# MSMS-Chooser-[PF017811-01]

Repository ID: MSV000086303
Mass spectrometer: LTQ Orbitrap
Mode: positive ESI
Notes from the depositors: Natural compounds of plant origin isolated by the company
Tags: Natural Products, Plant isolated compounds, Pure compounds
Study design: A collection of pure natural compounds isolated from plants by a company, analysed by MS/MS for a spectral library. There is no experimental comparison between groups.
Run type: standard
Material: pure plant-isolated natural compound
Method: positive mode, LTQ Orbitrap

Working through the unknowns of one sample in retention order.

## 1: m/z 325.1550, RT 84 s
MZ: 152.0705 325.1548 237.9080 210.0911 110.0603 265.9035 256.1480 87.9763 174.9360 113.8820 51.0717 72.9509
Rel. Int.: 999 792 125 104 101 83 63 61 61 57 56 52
annotation: [C8H10NO2+] [C19H21N2O3+ precursor] - [C14H12NO+] [C6H8NO+] - - - - - - -
Assignment: Ion formula probably C19H21N2O3+.

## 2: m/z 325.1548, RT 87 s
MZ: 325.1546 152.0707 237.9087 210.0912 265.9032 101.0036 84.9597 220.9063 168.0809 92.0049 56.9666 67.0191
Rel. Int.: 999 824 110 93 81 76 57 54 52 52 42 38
annotation: [C19H21N2O3+ precursor] [C8H10NO2+] - [C14H12NO+] - - - - [C12H10N+] - - -
Assignment: Ion formula probably C19H21N2O3+.

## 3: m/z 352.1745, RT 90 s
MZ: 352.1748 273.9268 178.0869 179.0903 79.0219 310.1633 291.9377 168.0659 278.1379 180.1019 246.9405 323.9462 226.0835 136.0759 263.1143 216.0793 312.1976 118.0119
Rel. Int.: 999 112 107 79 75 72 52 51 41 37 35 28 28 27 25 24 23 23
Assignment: Precursor loses C2H2O to 310.1633. Low-mass fragments fit 168.0659 C8H10NO3+, 136.0759 C8H10NO+. Possible markers: 136.0759 (tyrosine immonium).

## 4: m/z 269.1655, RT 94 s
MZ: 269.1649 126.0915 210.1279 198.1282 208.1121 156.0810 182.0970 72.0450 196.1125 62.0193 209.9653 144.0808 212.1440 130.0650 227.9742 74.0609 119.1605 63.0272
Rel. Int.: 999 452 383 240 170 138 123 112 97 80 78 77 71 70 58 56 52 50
annotation: [C17H21N2O+ precursor] [C7H12NO+] [C15H16N+ (loss of C2H5NO)] [C14H16N+ (loss of C3H5NO)] [C15H14N+ (loss of C2H7NO)] [C11H10N+] [C13H12N+ (loss of C4H9NO)] [C3H6NO+] [C14H14N+ (loss of C3H7NO)] - - [C10H10N+] [C15H18N+ (loss of C2H3NO)] [C9H8N+] - [C3H8NO+] - -
Assignment: Ion formula probably C17H21N2O+.

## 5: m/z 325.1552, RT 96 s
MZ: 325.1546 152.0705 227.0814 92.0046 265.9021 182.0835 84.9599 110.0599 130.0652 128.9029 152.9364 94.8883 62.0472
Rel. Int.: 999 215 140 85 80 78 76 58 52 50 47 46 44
annotation: [C19H21N2O3+ precursor] [C8H10NO2+] [C13H11N2O2+ (loss of C6H10O)] - - [C12H10N2+•] - [C6H8NO+] [C9H8N+] - - - -
Assignment: Likely formula C19H20N2O3 ([M+H]+, ion C19H21N2O3+).

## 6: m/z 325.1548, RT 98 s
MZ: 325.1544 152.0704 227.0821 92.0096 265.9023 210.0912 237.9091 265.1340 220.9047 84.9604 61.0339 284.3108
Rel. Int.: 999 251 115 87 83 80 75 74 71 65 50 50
annotation: [C19H21N2O3+ precursor] [C8H10NO2+] [C13H11N2O2+ (loss of C6H10O)] - - [C14H12NO+] - [C17H17N2O+ (loss of C2H4O2)] - - - -
Assignment: Ion formula probably C19H21N2O3+.

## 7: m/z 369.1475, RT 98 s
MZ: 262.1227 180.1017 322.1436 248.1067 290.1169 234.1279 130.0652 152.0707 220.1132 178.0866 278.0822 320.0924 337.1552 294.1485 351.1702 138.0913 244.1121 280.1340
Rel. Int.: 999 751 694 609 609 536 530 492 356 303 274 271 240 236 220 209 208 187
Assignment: Low-mass fragments fit 152.0707 C8H10NO2+, 138.0913 C8H12NO+, 130.0652 C9H8N+. Possible markers: 130.0652 (indole methylene).

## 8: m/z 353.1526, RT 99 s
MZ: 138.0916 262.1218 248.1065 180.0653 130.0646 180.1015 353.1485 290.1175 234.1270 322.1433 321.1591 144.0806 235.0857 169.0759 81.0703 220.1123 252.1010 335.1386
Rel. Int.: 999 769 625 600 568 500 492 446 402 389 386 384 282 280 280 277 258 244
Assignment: Low-mass fragments fit 144.0806 C10H10N+, 138.0916 C8H12NO+, 130.0646 C9H8N+, 81.0703 C6H9+. Possible markers: 130.0646 (indole methylene).
